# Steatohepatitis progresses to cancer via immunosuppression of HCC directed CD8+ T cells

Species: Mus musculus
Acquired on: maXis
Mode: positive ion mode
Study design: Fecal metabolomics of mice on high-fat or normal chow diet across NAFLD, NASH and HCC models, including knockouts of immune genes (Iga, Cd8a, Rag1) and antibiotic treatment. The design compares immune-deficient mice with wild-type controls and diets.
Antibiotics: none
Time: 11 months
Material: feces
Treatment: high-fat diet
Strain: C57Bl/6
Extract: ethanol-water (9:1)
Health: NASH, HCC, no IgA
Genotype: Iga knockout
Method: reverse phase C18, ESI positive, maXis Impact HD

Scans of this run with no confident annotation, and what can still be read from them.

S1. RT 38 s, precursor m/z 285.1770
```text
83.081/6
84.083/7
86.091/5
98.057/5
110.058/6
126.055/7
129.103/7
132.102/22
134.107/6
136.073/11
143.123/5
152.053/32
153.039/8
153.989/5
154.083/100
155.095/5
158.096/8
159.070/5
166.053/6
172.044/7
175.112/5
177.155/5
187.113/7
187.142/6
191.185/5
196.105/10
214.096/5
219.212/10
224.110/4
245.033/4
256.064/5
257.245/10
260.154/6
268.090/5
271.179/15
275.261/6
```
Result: Ion formula probably C12H26N2NaO4+. A better scan would help confirm this. Confidence 0.81.
Peaks: m/z 98.057 C3H9NNaO+; m/z 110.058 C4H9NNaO+; m/z 126.055 C6H8NO2+; m/z 132.102 C6H14NO2+; m/z 136.073 C6H11NNaO+; m/z 154.083 C6H13NNaO2+; m/z 158.096 C11H12N+; m/z 187.142 C9H19N2O2+ loss of C3H7NaO2

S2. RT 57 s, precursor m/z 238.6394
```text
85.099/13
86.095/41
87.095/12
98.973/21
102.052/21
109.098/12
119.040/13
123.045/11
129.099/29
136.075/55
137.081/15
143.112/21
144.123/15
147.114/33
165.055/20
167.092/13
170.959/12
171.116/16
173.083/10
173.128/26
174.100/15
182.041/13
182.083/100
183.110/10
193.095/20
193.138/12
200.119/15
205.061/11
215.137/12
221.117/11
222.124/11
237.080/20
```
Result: No confident formula. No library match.

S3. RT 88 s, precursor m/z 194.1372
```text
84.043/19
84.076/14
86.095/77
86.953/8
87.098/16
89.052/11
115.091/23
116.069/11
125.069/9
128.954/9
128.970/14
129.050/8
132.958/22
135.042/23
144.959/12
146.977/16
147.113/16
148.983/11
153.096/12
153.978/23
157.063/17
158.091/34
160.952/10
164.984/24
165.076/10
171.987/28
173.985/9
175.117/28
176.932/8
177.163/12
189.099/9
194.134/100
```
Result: No confident formula. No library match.

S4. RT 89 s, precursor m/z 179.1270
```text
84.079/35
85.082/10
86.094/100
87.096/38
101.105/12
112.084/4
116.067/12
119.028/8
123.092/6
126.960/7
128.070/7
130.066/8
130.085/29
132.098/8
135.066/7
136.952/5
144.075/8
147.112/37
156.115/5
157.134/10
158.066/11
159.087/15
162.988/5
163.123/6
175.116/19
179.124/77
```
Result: Low-mass fragments fit 147.112 C6H15N2O2+, 84.079 C5H10N+. Often a marker: 84.079 (lysine or pipecolate immonium); isomers are possible. No confident formula. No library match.

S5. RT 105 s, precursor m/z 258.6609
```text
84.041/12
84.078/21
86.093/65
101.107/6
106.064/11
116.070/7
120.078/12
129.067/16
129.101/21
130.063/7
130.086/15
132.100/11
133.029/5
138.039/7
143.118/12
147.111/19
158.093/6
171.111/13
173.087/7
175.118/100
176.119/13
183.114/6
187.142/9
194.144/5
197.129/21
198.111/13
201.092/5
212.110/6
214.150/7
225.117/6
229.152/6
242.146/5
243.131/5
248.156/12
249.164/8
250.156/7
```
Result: No confident formula. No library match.

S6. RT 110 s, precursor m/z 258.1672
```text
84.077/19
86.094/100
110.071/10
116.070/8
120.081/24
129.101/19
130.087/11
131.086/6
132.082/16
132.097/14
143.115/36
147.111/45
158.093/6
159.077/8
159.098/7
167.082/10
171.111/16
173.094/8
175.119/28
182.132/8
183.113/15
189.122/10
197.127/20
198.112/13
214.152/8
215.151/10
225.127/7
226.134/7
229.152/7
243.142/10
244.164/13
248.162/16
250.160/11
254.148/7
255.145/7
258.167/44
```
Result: Low-mass fragments fit 116.070 C5H10NO2+. No confident formula. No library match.

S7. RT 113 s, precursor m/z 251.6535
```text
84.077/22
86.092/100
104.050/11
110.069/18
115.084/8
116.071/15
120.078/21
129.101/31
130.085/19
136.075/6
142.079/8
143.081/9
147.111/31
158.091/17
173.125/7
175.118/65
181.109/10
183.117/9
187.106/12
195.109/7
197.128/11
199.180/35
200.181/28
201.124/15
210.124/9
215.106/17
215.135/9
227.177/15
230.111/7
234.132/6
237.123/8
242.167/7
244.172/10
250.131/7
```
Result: No confident formula. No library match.

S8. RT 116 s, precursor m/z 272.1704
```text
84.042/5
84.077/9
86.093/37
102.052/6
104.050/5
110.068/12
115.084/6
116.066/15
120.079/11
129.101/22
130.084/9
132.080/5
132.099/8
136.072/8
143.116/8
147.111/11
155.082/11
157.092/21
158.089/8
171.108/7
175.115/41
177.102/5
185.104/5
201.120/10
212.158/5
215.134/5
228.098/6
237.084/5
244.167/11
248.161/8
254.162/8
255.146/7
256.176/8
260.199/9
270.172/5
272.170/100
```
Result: Ion formula probably C11H22N5O3+. A better scan would help confirm this.

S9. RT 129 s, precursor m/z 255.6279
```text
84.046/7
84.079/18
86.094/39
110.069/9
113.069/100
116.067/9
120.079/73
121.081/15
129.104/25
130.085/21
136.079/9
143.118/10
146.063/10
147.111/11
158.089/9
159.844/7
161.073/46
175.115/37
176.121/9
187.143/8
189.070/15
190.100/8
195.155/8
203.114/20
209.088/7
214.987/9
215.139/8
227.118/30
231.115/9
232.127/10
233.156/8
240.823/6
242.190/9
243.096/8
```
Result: No confident formula. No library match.

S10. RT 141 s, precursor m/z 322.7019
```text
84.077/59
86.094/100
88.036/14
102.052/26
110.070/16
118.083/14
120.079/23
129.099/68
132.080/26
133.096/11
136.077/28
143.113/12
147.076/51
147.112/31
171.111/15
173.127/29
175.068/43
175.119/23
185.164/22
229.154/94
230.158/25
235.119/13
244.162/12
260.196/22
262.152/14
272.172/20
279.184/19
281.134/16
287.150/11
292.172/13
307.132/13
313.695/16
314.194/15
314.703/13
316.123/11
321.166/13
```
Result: Low-mass fragments fit 110.070 C5H8N3+. Often a marker: 110.070 (histidine immonium); isomers are possible. No confident formula. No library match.

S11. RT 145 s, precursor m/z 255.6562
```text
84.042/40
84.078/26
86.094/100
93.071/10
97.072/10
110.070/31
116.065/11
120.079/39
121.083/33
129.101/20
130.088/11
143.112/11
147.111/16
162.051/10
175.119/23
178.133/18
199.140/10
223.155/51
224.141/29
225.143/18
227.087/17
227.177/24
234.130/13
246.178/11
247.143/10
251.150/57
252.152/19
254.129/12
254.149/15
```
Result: No confident formula. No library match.

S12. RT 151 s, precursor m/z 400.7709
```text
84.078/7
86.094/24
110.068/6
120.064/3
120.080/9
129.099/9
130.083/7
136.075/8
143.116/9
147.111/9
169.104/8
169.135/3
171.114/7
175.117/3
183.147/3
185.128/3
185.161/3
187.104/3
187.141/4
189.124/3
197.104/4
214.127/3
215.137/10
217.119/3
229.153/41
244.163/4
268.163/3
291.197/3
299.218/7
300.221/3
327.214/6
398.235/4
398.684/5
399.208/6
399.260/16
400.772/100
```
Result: Low-mass fragments fit 147.111 C6H15N2O2+, 120.080 C8H10N+, 120.064 C4H10NO3+. Often a marker: 120.080 (phenylalanine immonium); isomers are possible. No confident formula. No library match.

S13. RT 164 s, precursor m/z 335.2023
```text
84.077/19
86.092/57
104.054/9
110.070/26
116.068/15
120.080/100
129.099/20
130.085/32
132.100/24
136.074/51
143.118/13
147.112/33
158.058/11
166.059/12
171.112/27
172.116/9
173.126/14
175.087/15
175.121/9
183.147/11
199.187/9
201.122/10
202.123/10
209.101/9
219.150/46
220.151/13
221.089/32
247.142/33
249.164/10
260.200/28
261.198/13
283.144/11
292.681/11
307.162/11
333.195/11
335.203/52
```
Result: Low-mass fragments fit 120.080 C8H10N+, 110.070 C5H8N3+. Often a marker: 120.080 (phenylalanine immonium), 110.070 (histidine immonium); isomers are possible. No confident formula. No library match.

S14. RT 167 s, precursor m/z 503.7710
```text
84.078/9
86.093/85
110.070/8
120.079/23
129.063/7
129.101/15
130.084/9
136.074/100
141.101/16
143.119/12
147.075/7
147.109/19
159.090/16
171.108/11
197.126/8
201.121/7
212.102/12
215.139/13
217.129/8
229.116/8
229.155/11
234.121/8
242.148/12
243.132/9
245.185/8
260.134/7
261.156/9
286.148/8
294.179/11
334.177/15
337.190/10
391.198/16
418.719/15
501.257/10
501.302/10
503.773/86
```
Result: Low-mass fragments fit 159.090 C10H11N2+, 147.075 C5H11N2O3+, 110.070 C5H8N3+. Often a marker: 159.090 (tryptophan immonium); isomers are possible. No confident formula. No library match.

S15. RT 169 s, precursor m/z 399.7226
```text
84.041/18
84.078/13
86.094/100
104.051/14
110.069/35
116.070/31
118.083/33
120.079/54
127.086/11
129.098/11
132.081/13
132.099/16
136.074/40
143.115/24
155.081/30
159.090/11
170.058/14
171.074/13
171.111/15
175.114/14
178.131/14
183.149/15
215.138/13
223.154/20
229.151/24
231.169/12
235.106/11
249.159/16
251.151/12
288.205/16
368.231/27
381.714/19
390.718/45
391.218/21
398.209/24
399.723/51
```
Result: Low-mass fragments fit 159.090 C10H11N2+, 132.081 C9H10N+, 127.086 C6H11N2O+, 116.070 C5H10NO2+. No confident formula. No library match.

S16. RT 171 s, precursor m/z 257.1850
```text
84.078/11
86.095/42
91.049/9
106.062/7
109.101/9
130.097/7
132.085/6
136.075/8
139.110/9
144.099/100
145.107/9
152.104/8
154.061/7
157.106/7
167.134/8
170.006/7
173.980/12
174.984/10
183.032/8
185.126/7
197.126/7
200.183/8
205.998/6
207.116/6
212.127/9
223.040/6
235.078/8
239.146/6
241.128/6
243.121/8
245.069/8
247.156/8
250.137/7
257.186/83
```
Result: Ion C13H25N2O3+, likely [M+H]+ of C13H24N2O3; structure open. Some main peaks are unassigned, so the spectrum may be mixed.
